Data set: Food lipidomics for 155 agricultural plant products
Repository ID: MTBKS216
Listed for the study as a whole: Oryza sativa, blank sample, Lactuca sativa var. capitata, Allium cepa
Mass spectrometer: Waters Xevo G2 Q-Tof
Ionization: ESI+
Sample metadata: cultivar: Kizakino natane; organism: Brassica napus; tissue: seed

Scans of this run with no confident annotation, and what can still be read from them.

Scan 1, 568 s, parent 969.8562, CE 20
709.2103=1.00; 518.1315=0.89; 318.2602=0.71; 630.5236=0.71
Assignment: Composition C61H113N2O6+; not identified further. Another ion of the same compound would help confirm this.

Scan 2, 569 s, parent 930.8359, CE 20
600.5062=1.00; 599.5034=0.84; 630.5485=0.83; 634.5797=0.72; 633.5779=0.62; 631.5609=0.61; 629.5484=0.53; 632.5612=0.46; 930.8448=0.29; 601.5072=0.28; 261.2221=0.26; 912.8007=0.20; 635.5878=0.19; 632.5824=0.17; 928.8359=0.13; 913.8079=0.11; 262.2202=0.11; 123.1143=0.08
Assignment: Composition C59H110NO6+; not identified further. The selected precursor is its M+2 isotope peak. Confidence 0.98.

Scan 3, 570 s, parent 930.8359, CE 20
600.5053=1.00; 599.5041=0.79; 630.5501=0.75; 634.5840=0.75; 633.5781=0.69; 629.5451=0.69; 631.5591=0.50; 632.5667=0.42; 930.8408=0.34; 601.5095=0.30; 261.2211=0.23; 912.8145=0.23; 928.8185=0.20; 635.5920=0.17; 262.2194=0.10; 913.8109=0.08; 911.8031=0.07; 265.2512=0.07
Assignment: Composition C59H110NO6+; not identified further. The selected precursor is its M+2 isotope peak.

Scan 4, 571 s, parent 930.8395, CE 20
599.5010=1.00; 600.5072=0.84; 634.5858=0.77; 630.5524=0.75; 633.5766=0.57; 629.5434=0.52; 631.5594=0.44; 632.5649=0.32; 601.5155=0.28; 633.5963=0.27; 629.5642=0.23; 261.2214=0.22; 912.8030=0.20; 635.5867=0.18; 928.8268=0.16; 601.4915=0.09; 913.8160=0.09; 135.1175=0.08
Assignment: Composition C59H110NO6+; not identified further. The selected precursor is its M+2 isotope peak.

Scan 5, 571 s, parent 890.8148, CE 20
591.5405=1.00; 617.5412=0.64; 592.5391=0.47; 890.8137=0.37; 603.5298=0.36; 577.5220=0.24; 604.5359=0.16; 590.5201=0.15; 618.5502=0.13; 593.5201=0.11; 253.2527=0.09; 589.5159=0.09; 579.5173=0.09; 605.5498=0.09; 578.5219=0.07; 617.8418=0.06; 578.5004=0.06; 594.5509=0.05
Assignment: Composition C56H108NO6+; not identified further. A better scan would help confirm this.

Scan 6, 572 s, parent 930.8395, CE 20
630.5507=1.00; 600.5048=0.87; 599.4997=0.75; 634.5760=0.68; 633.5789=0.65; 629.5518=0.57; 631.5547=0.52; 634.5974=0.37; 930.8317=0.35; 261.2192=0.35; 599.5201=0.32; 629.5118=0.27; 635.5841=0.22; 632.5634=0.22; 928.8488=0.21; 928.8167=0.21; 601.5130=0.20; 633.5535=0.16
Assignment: Composition C59H110NO6+; not identified further. Likely class: Glycerolipids. The selected precursor is its M+2 isotope peak. Confidence 0.95.

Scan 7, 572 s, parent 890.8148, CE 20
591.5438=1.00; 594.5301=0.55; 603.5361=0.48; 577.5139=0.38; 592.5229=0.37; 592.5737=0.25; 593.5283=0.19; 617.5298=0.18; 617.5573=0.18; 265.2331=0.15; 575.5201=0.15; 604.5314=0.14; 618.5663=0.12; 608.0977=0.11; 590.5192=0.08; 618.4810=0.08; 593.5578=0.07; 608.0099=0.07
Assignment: Composition C56H108NO6+; not identified further. A better scan would help confirm this.

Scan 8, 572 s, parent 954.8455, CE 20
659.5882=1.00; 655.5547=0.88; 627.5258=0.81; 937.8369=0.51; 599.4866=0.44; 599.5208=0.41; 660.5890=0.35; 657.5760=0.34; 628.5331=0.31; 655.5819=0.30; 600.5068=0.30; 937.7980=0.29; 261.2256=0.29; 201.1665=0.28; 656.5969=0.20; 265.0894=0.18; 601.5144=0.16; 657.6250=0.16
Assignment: Composition C61H112NO6+; not identified further.

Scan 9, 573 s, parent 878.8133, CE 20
605.5475=1.00 [C39H73O4+]; 577.5229=0.87; 579.5364=0.69 [C37H71O4+]; 606.5497=0.52; 578.5132=0.35 [C36H68NO4+]; 580.5330=0.24 [C36H70NO4+]; 878.8083=0.24 [C55H108NO6+ (precursor)]; 578.5382=0.13; 580.5588=0.07; 265.2507=0.05; 607.5592=0.05; 239.2395=0.04; 581.5487=0.04; 109.0915=0.03; 265.8392=0.03; 577.4509=0.03; 121.1001=0.03; 109.1027=0.03
Assignment: Composition C55H108NO6+; not identified further. A better scan would help confirm this. Confidence 0.97.

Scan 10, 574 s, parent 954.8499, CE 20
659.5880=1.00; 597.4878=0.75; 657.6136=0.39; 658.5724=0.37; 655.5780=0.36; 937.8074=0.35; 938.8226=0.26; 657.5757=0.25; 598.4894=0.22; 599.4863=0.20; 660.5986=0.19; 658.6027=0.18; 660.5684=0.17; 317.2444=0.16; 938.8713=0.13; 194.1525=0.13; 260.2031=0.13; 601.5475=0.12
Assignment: Composition C61H112NO6+; not identified further. A better scan would help confirm this.

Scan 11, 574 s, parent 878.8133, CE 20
577.5181=1.00 [C37H69O4+]; 605.5527=0.85 [C39H73O4+]; 579.5298=0.80; 578.5200=0.47; 606.5472=0.41 [C38H72NO4+]; 580.5368=0.30; 878.8117=0.17 [C55H108NO6+ (precursor)]; 607.5491=0.06; 239.2375=0.04 [C16H31O+]; 137.1380=0.04; 581.5551=0.03; 267.2764=0.03; 109.1068=0.03; 566.2886=0.03; 581.5330=0.03; 265.2539=0.02; 577.4443=0.02; 123.1170=0.02
Assignment: Composition C55H108NO6+; not identified further. A better scan would help confirm this. Confidence 0.97.

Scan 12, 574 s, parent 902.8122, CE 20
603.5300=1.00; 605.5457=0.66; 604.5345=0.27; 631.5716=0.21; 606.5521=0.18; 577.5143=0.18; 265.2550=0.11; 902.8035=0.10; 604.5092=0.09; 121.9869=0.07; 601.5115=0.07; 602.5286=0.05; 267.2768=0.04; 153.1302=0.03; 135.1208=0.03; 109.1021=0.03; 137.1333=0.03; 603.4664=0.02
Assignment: Composition C57H108NO6+; not identified further. A better scan would help confirm this.

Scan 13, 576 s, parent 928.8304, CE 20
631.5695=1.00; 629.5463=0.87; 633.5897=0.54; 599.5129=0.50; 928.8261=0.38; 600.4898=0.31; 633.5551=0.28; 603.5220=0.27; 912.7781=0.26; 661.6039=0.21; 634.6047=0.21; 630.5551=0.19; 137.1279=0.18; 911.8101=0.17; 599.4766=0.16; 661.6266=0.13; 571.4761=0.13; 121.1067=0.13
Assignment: Composition C59H110NO6+; not identified further.

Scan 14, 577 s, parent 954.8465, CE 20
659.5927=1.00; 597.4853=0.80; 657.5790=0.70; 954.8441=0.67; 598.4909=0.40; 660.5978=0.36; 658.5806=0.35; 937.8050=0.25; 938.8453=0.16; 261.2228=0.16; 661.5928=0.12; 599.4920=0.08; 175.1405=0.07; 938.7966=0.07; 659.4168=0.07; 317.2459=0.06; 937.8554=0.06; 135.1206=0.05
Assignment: Composition C61H112NO6+; not identified further. A better scan would help confirm this.

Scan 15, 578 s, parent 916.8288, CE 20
617.5333=1.00; 603.5325=0.79 [C39H71O4+]; 619.5610=0.52; 618.5485=0.49 [C39H72NO4+]; 617.5585=0.48; 615.5430=0.43; 603.5561=0.30 [C36H75O6+]; 620.5701=0.30; 615.5085=0.29; 617.5845=0.26 [C41H77O3+]; 601.5152=0.24; 621.5952=0.21; 604.5378=0.17; 339.2900=0.15 [C21H39O3+]; 631.5522=0.14 [C40H73NO4+•]; 111.1207=0.11; 648.6452=0.11; 900.8031=0.10 [C57H106NO6+ (CH4 lost)]
Assignment: Composition C58H110NO6+; not identified further. Confidence 0.96.

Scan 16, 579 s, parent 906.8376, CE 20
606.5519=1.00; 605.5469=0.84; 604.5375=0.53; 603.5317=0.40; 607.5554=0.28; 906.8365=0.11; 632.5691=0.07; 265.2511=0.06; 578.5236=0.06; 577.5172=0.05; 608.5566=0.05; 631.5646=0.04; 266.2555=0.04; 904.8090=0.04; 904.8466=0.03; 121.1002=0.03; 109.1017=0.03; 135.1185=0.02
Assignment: Composition C57H110NO6+; not identified further. The selected precursor is its M+2 isotope peak.

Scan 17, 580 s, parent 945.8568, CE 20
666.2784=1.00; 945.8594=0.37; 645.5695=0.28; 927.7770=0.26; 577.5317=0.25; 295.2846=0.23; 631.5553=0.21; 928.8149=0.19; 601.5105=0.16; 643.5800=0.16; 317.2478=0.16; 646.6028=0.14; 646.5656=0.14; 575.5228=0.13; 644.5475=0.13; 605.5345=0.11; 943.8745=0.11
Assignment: Composition C59H113N2O6+; not identified further. Another ion of the same compound would help confirm this.

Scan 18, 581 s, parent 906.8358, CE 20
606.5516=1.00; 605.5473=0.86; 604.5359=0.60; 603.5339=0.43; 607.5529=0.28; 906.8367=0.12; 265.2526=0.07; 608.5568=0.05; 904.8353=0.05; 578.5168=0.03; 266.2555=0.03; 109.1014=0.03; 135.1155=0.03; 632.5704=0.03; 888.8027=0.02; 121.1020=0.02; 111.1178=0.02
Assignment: Composition C57H110NO6+; not identified further. The selected precursor is its M+2 isotope peak.

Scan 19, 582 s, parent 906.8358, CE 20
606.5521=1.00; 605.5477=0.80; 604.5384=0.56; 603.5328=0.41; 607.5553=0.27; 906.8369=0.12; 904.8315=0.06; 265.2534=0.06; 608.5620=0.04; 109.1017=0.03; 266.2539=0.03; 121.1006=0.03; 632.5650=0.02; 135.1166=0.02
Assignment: Composition C57H110NO6+; not identified further. The selected precursor is its M+2 isotope peak.

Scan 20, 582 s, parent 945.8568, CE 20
945.8654=1.00 [C59H113N2O6+ (precursor)]; 908.8109=0.78; 646.5640=0.72 [C40H74N2O4+•]; 392.3669=0.45; 646.5892=0.34; 943.8524=0.33; 606.7497=0.32; 929.7740=0.32; 605.5488=0.29; 278.2439=0.28; 649.6151=0.26 [C42H81O4+]; 614.5171=0.23; 322.0218=0.22; 648.6794=0.22; 153.1616=0.21; 648.6014=0.19; 573.4904=0.19 [C37H65O4+]; 645.5598=0.19 [C40H73N2O4+]
Assignment: Composition C59H113N2O6+; not identified further. Another ion of the same compound would help confirm this. Confidence 0.94.

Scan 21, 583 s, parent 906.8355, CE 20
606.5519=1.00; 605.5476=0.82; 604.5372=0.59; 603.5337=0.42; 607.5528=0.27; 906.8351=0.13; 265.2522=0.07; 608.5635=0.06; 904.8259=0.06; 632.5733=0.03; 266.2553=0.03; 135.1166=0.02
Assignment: Composition C57H110NO6+; not identified further. The selected precursor is its M+2 isotope peak.

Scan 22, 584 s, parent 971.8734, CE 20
669.5941=1.00 [C43H77N2O3+]; 137.1290=0.62; 672.5894=0.55 [C43H78NO4+]; 601.5089=0.55 [C38H67NO4+•]; 971.8718=0.53 [C61H115N2O6+ (precursor)]; 670.5591=0.45; 600.5237=0.40 [C38H68N2O3+•]; 599.4775=0.38; 674.6099=0.38 [C43H80NO4+]; 673.6030=0.34 [C43H79NO4+•]; 671.5811=0.29 [C43H77NO4+•]; 336.3275=0.27 [C22H42NO+]; 677.6531=0.25 [C43H85N2O3+]; 675.6345=0.23; 585.4709=0.21; 261.2132=0.20; 499.4773=0.20 [C34H61NO+•]; 262.2265=0.20
Assignment: Tentative composition C61H115N2O6+. Another ion of the same compound would help confirm this. Confidence 0.58.

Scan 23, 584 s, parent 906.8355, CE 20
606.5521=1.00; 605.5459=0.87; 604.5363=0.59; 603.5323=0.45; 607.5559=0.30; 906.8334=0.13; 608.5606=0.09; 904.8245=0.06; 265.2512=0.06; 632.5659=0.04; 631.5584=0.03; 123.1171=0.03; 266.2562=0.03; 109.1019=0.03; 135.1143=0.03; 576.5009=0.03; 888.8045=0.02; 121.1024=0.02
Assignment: Composition C57H110NO6+; not identified further. The selected precursor is its M+2 isotope peak.

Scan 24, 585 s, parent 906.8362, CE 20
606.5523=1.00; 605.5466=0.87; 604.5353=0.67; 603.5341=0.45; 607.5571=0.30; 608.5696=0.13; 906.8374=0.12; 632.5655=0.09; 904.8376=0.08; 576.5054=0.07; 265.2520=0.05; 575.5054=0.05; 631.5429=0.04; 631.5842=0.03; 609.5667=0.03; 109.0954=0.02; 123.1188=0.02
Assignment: Composition C57H110NO6+; not identified further. The selected precursor is its M+2 isotope peak.

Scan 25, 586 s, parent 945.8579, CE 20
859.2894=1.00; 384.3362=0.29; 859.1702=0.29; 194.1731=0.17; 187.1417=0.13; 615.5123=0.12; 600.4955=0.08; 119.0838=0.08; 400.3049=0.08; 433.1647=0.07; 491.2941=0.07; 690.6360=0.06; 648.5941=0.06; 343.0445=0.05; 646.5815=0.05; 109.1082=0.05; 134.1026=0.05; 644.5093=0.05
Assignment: Composition C59H113N2O6+; not identified further. Another ion of the same compound would help confirm this. Much of the strong signal is not assigned to this ion.
